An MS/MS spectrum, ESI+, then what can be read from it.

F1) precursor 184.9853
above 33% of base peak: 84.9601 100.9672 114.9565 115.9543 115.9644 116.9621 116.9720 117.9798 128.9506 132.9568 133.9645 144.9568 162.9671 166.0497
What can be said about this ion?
Likely inorganic or metal-containing ion. Confidence 0.80. Elutes at 0.4 min.

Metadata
Organism or sample type: Homo sapiens
Acquired on: Q Exactive
Material: blood plasma
Data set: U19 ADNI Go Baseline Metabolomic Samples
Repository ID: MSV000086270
